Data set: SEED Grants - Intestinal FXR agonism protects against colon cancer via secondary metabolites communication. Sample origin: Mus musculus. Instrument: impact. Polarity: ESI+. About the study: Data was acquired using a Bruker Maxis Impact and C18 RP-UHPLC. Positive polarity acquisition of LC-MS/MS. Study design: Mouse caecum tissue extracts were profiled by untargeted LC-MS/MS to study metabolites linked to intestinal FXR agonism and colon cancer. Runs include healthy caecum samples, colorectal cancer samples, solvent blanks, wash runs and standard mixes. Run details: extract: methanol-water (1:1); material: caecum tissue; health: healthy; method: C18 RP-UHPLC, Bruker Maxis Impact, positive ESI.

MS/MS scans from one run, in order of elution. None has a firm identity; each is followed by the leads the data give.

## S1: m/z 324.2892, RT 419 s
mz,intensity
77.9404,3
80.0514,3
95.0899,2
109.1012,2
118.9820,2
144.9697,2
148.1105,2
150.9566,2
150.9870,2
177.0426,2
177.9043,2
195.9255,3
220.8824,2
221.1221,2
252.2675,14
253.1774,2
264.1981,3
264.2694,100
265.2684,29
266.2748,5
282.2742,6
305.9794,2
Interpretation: Ion formula C20H38NO2+; adduct and structure open. A better scan would help confirm this. (p = 0.95).
Peak assignments: m/z 264.2694 C18H34N+ (loss of C2H4O2)

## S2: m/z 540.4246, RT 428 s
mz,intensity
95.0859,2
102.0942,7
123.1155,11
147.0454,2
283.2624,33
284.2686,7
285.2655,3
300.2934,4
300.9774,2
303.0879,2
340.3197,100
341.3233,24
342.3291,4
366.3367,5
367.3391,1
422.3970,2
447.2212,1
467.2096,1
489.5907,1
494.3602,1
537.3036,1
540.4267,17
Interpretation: Ion formula C31H58NO6+; adduct and structure open.

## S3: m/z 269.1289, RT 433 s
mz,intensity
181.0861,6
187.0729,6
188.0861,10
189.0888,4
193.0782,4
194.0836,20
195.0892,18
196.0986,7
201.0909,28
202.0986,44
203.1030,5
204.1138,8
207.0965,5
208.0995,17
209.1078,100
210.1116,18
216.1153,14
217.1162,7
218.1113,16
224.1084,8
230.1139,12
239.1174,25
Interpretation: Precursor loses C2H4O2 to 209.1078. Tentative formulas, best first: C16H17N2O2+ (50% of fragment height). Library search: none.

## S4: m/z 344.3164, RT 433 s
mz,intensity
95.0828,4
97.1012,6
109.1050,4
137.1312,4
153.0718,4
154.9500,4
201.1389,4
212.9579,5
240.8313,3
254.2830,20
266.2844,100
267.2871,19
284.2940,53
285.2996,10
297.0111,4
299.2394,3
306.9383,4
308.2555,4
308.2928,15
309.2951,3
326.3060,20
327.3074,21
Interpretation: Tentatively the lipid Cer 20:0;O2 (C20H41NO3, [M+H]+). A better scan would help confirm this. (p = 0.51).
Peak assignments: m/z 97.1012 C7H13+; m/z 266.2844 C18H36N+ (loss of C2H6O3); m/z 284.2940 C18H38NO+ (loss of C2H4O2); m/z 326.3060 C20H40NO2+ (loss of H2O)

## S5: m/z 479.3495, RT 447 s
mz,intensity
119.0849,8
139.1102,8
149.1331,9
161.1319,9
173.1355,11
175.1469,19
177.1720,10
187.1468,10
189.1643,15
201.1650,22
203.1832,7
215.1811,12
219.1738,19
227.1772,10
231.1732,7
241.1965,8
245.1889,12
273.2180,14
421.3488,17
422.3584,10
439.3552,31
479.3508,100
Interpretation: Best ion formula, uncertain: C30H48NaO3+.

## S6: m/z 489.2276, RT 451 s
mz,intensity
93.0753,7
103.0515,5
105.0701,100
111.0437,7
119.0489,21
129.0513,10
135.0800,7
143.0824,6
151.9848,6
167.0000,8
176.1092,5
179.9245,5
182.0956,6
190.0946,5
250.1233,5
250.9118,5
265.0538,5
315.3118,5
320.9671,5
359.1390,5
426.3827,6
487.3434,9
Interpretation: Best ion formula, uncertain: C30H33O6+. This ion alone may not settle the call. (p = 0.68).
Peak assignments: m/z 105.0701 C8H9+; m/z 111.0437 C6H7O2+; m/z 119.0489 C8H7O+; m/z 135.0800 C9H11O+

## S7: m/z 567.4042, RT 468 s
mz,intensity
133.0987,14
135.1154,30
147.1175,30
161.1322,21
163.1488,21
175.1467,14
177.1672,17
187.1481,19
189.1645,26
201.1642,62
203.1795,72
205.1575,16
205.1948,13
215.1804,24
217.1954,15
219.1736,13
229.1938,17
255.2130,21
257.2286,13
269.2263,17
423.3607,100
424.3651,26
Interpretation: Best ion formula, uncertain: C36H55O5+. (p = 0.88).
Peak assignments: m/z 147.1175 C11H15+; m/z 161.1322 C12H17+; m/z 163.1488 C12H19+; m/z 187.1481 C14H19+; m/z 189.1645 C14H21+; m/z 201.1642 C15H21+; m/z 203.1795 C15H23+; m/z 205.1948 C15H25+; m/z 215.1804 C16H23+; m/z 217.1954 C16H25+; m/z 269.2263 C20H29+
Chance of each structure for C36H56O6 [M+H-H2O]+: CC1=C(O)C(=O)CC(OC2CC(C)(C)CC3C4=CCC5C6(C)CCC(O)C(C)(CO)C6CCC5(C)C4(C)CCC23C)O1 0.14; other 0.86

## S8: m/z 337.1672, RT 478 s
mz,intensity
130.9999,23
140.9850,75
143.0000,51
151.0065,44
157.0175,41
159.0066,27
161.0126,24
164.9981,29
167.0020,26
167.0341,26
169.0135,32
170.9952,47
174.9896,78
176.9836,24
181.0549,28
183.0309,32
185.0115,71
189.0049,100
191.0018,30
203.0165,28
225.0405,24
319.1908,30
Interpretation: Likely metal adduct ion. (p = 0.71)

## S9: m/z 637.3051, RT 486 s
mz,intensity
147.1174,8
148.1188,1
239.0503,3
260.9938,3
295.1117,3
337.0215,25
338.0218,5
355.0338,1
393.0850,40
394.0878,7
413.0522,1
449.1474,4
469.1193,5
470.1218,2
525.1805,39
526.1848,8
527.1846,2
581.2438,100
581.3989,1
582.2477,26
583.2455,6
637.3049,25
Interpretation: Best ion formula, uncertain: C33H51O8P2+. (p = 0.58).
Peak assignments: m/z 147.1174 C11H15+; m/z 469.1193 C21H27O8P2+; m/z 525.1805 C25H35O8P2+; m/z 581.2438 C29H43O8P2+ (loss of C4H8); m/z 637.3049 C33H51O8P2+ (precursor)
Chance of each structure for C33H50O8P2 [M+H]+: CC(C)(C)c1ccc(OP2(=O)OCC3(CO2)COP(=O)(Oc2ccc(C(C)(C)C)cc2C(C)(C)C)OC3)c(C(C)(C)C)c1 0.47; other 0.53

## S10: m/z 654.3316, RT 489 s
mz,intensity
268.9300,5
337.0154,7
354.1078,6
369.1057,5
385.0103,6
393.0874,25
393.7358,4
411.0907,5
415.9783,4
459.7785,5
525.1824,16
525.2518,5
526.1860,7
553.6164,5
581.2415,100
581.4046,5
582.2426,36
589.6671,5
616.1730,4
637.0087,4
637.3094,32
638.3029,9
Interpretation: Best ion formula, uncertain: C33H54NO8P2+. This spectrum alone may not be enough to confirm it. (p = 0.69).
Peak assignments: m/z 393.0874 C15H23O8P2+; m/z 525.1824 C25H35O8P2+; m/z 525.2518 C27H43O6P2+; m/z 581.2415 C29H43O8P2+ (loss of C4H11N); m/z 638.3029 C32H50NO8P2+ (loss of CH4)
Chance of each structure for C33H50O8P2 [M+NH4]+: CC(C)(C)c1ccc(OP2(=O)OCC3(CO2)COP(=O)(Oc2ccc(C(C)(C)C)cc2C(C)(C)C)OC3)c(C(C)(C)C)c1 0.34; other 0.66

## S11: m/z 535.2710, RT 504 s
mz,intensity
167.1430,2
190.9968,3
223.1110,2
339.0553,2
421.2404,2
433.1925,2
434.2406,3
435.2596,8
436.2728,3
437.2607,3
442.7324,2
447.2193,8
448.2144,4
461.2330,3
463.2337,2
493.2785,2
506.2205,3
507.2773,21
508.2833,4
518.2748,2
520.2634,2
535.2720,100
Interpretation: Best ion formula, uncertain: C33H35N4O3+. A better scan would help confirm this. (p = 0.75).
Peak assignments: m/z 167.1430 C11H19O+; m/z 433.1925 C29H25N2O2+; m/z 437.2607 C30H33N2O+ (loss of C3H2N2O2); m/z 447.2193 C29H27N4O+ (loss of C4H8O2); m/z 448.2144 C30H28N2O2+•; m/z 461.2330 C30H29N4O+ (loss of C3H6O2); m/z 507.2773 C32H35N4O2+ (loss of CO); m/z 535.2720 C33H35N4O3+ (precursor)

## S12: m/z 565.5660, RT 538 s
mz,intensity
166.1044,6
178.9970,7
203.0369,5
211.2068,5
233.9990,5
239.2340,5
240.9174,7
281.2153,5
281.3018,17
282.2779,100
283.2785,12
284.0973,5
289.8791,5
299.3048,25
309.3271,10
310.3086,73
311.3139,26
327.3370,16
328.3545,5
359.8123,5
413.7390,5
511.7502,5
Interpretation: Ion formula C36H73N2O2+; adduct and structure open. A better scan would help confirm this.

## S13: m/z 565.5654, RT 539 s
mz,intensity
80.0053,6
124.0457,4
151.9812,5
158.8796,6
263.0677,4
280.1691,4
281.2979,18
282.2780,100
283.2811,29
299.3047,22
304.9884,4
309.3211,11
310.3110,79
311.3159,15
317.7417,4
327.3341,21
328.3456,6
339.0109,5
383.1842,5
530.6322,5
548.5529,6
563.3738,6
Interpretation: Ion formula C36H73N2O2+; adduct and structure open. A better scan would help confirm this.

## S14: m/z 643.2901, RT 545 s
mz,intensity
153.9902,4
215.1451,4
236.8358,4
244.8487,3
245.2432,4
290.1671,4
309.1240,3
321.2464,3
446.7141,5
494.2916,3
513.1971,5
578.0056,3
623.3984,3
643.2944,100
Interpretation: Best ion formula, uncertain: C33H50NaO7P2+. This ion alone may not settle the call.

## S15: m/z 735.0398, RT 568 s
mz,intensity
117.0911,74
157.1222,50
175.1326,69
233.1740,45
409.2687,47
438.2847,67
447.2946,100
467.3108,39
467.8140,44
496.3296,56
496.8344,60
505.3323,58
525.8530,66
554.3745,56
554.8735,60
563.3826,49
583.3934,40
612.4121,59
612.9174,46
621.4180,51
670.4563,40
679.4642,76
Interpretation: Fragments with one fitting formula: 157.1222 C9H17O2+, 117.0911 C6H13O2+. Formula: undetermined. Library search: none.

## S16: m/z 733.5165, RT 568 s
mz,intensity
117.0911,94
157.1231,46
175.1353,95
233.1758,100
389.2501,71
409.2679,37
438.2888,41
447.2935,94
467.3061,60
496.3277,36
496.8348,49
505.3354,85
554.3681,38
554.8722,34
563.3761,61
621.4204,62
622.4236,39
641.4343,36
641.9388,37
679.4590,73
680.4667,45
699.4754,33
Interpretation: Best ion formula, uncertain: C43H74O7P+. This ion alone may not settle the call. Much of the strong signal is not assigned to this ion.

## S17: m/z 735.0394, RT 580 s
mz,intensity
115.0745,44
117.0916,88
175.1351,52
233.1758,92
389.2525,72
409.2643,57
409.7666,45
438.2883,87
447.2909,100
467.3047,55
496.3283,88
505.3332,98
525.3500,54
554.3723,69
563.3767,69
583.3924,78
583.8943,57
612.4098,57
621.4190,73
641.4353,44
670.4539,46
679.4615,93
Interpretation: Fragments with one fitting formula: 117.0916 C6H13O2+. Formula: undetermined. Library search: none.

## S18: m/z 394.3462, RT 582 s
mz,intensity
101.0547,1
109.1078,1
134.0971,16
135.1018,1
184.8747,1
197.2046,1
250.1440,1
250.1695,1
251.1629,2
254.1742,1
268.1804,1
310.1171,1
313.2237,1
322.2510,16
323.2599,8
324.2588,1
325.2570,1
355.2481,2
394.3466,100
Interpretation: Likely DODPA, CC(C)(C)CC(C)(C)c1ccc(Nc2ccc(C(C)(C)CC(C)(C)C)cc2)cc1 or a close isomer (C28H43N, [M+H]+). Likely class: Benzene and substituted derivatives. A better scan would help confirm this. (p = 0.74).
Peak assignments: m/z 134.0971 C9H12N+; m/z 323.2599 C23H33N+•; m/z 394.3466 C28H44N+ (precursor)
Chance of each structure for C28H43N [M+H]+: DODPA, CC(C)(C)CC(C)(C)c1ccc(Nc2ccc(C(C)(C)CC(C)(C)C)cc2)cc1 0.43; CCCCCC(C)(C)c1ccc(Nc2ccc(C(C)(C)CCCCC)cc2)cc1 0.09; CCCC(C)C(C)(C)c1ccc(Nc2ccc(C(C)(C)C(C)CCC)cc2)cc1 0.03; other 0.45

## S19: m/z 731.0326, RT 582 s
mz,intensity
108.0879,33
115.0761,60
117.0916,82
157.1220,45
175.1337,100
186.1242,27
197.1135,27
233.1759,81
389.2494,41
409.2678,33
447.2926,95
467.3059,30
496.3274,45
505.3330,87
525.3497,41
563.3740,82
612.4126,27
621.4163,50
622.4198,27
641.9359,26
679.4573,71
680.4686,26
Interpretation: Fragments with one fitting formula: 117.0916 C6H13O2+, 115.0761 C6H11O2+. Formula: undetermined. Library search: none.

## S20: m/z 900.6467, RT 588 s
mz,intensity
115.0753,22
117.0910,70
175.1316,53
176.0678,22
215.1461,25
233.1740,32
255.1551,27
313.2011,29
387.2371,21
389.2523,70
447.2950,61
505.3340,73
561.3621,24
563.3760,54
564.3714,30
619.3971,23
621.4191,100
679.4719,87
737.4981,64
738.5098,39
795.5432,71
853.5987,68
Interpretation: Fragments with one fitting formula: 117.0910 C6H13O2+, 115.0753 C6H11O2+. Formula: undetermined. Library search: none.

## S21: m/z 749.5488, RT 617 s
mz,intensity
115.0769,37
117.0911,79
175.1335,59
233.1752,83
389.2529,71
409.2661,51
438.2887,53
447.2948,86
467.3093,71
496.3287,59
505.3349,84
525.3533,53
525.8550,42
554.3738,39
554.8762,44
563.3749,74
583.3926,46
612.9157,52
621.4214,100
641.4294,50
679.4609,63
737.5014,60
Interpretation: Fragments with one fitting formula: 117.0911 C6H13O2+. Formula: undetermined. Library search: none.

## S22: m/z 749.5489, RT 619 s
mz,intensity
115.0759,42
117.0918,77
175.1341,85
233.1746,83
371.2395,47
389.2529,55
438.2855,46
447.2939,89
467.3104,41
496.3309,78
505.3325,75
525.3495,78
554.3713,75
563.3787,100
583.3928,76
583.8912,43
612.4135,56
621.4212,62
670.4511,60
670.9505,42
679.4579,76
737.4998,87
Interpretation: Fragments with one fitting formula: 115.0759 C6H11O2+. Formula: undetermined. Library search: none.
